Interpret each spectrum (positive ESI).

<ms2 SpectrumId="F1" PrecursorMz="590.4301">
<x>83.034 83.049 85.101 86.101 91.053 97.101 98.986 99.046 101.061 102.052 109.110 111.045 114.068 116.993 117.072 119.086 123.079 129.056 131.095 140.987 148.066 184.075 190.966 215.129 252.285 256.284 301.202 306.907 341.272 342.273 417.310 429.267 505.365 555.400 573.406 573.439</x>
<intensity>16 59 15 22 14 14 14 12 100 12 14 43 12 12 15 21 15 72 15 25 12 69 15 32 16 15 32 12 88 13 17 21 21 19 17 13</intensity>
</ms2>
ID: Mass differences fit NH3 to 573.406. Small ions: 97.101 C7H13+, 85.101 C6H13+. Retention 4.1 min.

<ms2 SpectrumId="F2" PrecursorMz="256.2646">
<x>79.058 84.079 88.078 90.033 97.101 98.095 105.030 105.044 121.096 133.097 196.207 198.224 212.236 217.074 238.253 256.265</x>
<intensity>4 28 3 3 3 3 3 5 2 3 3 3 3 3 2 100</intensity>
<assignment>"" "C5H10N+" "" "" "C7H13+" "C6H12N+" "" "" "" "" "C13H26N+" "C13H28N+" "C14H30N+" "" "C16H32N+" "C16H34NO+ (precursor)"</assignment>
</ms2>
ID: Ion formula probably C16H34NO+. A better scan would help confirm this. Retention 4.3 min.

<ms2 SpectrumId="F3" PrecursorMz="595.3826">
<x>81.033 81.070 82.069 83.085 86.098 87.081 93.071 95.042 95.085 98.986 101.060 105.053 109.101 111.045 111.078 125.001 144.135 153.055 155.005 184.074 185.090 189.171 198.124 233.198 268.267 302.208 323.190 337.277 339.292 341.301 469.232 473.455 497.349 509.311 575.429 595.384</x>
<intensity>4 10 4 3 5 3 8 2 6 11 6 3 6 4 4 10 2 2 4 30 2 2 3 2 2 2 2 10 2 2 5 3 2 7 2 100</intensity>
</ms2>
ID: Small ions: 105.053 C4H9O3+, 93.071 C7H9+, 86.098 C5H12N+, 83.085 C6H11+. Retention 4.1 min.

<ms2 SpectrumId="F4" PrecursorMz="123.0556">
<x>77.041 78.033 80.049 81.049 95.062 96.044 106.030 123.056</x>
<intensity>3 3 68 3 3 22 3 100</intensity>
<assignment>"" "C5H4N+" "C5H6N+" "" "C5H7N2+" "C5H6NO+" "C6H4NO+" "C6H7N2O+ (precursor)"</assignment>
</ms2>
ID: Likely Nicotinamide, NC(=O)c1cccnc1 (C6H6N2O, [M+H]+). Class: Pyridines and derivatives. Retention 4.3 min.
Candidates for C6H6N2O [M+H]+, with the chance of each: Nicotinamide, NC(=O)c1cccnc1 0.89; something else 0.11

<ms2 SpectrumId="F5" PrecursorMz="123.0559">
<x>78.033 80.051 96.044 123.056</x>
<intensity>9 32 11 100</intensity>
<assignment>"C5H4N+" "C5H6N+" "C5H6NO+" "C6H7N2O+ (precursor)"</assignment>
</ms2>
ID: Likely Nicotinamide, NC(=O)c1cccnc1 (C6H6N2O, [M+H]+). Class: Pyridines and derivatives. A better scan would help confirm this. Retention 4.0 min.
Candidates for C6H6N2O [M+H]+, with the chance of each: Nicotinamide, NC(=O)c1cccnc1 0.87; something else 0.13

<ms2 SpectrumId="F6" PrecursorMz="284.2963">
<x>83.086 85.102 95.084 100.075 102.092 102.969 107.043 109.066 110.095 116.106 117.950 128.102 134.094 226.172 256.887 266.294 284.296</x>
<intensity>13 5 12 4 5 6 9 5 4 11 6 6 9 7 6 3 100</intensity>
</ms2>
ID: Ion formula probably C18H38NO+. Retention 4.1 min.

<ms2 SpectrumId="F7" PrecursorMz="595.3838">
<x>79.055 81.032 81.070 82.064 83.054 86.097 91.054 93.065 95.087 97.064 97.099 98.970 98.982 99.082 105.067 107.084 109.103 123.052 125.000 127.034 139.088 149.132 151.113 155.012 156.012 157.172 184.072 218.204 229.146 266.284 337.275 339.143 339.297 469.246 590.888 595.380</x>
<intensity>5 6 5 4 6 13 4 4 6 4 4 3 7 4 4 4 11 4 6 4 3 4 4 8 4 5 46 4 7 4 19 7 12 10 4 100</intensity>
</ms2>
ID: Small ions: 109.103 C8H13+, 95.087 C7H11+, 86.097 C5H12N+, 79.055 C6H7+. Retention 4.1 min.

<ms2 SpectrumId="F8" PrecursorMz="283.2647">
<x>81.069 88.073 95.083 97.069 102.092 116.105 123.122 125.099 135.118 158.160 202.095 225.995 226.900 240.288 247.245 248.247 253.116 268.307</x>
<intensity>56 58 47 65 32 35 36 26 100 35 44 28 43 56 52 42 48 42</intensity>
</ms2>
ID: Ion formula probably C18H35O2+. Some main peaks are unassigned, so the spectrum may be mixed. Retention 4.2 min.

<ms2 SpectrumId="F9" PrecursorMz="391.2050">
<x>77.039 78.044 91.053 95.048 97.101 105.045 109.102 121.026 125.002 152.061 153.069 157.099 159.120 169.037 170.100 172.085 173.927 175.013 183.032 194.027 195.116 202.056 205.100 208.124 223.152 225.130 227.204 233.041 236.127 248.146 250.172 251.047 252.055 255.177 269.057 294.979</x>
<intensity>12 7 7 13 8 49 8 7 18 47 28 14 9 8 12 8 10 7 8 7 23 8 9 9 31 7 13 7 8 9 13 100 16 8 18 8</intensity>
<assignment>"C6H5+" "" "C7H7+" "C6H7O+" "C7H13+" "" "C8H13+" "" "" "" "" "" "" "" "" "" "" "" "" "" "" "" "" "" "" "C16H17O+" "" "" "" "" "" "C12H12O4P+" "" "C18H23O+" "" ""</assignment>
</ms2>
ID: [M+H]+ of C22H31O4P; probably Isodecyl diphenyl phosphate, CC(C)CCCCCCCOP(=O)(Oc1ccccc1)Oc1ccccc1 or a near isomer. Class: Organic phosphoric acids and derivatives. Retention 4.1 min.
Candidates for C22H31O4P [M+H]+, with the chance of each: Isodecyl diphenyl phosphate, CC(C)CCCCCCCOP(=O)(Oc1ccccc1)Oc1ccccc1 0.43; 3,7-dimethyloctyl diphenyl phosphate, CC(C)CCCC(C)CCOP(=O)(Oc1ccccc1)Oc1ccccc1 0.09; decyl diphenyl phosphate, CCCCCCCCCCOP(=O)(Oc1ccccc1)Oc1ccccc1 0.08; diphenyl 2-propylheptyl phosphate, CCCCCC(CCC)COP(=O)(Oc1ccccc1)Oc1ccccc1 0.05; something else 0.35

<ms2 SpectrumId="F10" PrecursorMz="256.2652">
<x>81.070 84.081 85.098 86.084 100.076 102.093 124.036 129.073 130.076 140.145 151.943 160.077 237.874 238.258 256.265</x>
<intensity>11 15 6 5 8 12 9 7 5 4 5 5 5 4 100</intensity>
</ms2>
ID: Ion formula probably C16H34NO+. Retention 4.2 min.

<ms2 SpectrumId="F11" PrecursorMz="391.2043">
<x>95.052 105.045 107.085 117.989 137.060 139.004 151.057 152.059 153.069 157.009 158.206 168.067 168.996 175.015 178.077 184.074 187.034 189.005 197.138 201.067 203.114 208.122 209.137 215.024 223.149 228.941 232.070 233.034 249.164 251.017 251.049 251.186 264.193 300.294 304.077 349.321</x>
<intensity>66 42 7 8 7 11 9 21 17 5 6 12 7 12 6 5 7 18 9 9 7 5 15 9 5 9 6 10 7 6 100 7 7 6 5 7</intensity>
<assignment>"" "" "C8H11+" "" "" "" "" "" "" "" "" "" "" "C6H8O4P+" "" "" "" "" "" "C9H14O3P+" "" "" "" "" "C17H19+" "" "" "C12H10O3P+" "" "" "C12H12O4P+" "" "" "" "" ""</assignment>
</ms2>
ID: [M+H]+ of C22H31O4P; a weak lead is Isodecyl diphenyl phosphate, CC(C)CCCCCCCOP(=O)(Oc1ccccc1)Oc1ccccc1 or something close to it. Class: Organic phosphoric acids and derivatives. Retention 4.1 min.
Candidates for C22H31O4P [M+H]+, with the chance of each: Isodecyl diphenyl phosphate, CC(C)CCCCCCCOP(=O)(Oc1ccccc1)Oc1ccccc1 0.43; diphenyl 2-propylheptyl phosphate, CCCCCC(CCC)COP(=O)(Oc1ccccc1)Oc1ccccc1 0.15; decyl diphenyl phosphate, CCCCCCCCCCOP(=O)(Oc1ccccc1)Oc1ccccc1 0.05; something else 0.37

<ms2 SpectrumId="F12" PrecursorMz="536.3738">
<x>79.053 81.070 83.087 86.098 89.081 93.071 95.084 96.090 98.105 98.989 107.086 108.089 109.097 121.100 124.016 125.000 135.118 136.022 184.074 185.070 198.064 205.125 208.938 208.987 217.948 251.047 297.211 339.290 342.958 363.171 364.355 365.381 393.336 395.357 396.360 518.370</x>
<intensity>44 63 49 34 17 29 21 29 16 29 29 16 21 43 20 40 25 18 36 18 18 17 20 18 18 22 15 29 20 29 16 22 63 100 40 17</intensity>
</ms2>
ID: Mass differences fit C2H8NO4P to 395.357. Small ions: 135.118 C10H15+, 93.071 C7H9+, 86.098 C5H12N+, 83.087 C6H11+. Retention 4.2 min.

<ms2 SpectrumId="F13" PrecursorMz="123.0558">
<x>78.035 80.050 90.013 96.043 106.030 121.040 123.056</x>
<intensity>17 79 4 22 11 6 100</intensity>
<assignment>"C5H4N+" "C5H6N+" "" "C5H6NO+" "C6H4NO+" "" "C6H7N2O+ (precursor)"</assignment>
</ms2>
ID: Likely Nicotinamide, NC(=O)c1cccnc1 (C6H6N2O, [M+H]+). Class: Pyridines and derivatives. Retention 4.2 min.
Candidates for C6H6N2O [M+H]+, with the chance of each: Nicotinamide, NC(=O)c1cccnc1 0.89; something else 0.11

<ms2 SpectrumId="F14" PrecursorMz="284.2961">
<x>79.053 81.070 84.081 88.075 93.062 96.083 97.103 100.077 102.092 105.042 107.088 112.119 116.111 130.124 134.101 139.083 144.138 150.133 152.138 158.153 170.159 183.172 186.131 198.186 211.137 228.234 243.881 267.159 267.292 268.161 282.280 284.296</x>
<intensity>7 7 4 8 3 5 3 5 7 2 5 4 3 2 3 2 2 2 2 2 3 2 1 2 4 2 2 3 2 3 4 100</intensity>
<assignment>"C6H7+" "C6H9+" "C5H10N+" "C4H10NO+" "" "" "C7H13+" "C5H10NO+" "C5H12NO+" "" "" "" "" "C7H16NO+" "" "" "C8H18NO+" "" "" "C9H20NO+" "" "" "" "C12H24NO+" "" "C14H30NO+" "" "" "" "" "" "C18H38NO+ (precursor)"</assignment>
</ms2>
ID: Ion formula probably C18H38NO+. Retention 4.1 min.
Candidates for C18H37NO [M+H]+, with the chance of each: N-ethylpalmitamide, CCCCCCCCCCCCCCCC(=O)NCC 0.09; Dodecanamide, N-hexyl-, CCCCCCCCCCCC(=O)NCCCCCC 0.08; N-butyltetradecanamide, CCCCCCCCCCCCCC(=O)NCCCC 0.06; something else 0.77

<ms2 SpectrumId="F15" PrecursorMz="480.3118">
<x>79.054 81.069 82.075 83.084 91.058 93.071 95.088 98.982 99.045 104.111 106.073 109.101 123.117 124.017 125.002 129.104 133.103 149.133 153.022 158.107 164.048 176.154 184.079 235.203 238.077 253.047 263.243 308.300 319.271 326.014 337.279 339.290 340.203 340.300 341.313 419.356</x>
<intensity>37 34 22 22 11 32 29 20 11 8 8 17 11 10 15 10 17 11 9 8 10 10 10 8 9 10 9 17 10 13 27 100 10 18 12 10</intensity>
<assignment>"C6H7+" "C6H9+" "" "C6H11+" "" "C7H9+" "" "" "C5H7O2+" "" "" "C8H13+" "C9H15+" "" "" "" "C10H13+" "C11H17+" "" "" "C5H11NO3P+" "" "" "C16H27O+" "" "" "" "" "" "" "" "C21H39O3+" "" "" "" ""</assignment>
</ms2>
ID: Ion formula probably C23H47NO7P+. Class: Glycerophospholipids. Retention 4.2 min.

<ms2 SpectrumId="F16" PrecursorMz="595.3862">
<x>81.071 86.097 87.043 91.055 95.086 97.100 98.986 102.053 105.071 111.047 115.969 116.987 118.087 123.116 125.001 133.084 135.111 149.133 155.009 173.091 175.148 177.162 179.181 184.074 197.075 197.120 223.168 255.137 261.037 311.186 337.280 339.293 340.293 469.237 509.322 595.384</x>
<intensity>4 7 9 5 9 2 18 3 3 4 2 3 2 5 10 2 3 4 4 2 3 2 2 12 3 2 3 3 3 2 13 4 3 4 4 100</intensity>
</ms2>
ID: Small ions: 135.111 C5H15N2O2+, 118.087 C5H12NO2+, 97.100 C7H13+, 87.043 C4H7O2+, 86.097 C5H12N+, 81.071 C6H9+. Retention 4.1 min.

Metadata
The study covers: Mus musculus, Trypanosoma cruzi
MS platform: maXis
Dataset: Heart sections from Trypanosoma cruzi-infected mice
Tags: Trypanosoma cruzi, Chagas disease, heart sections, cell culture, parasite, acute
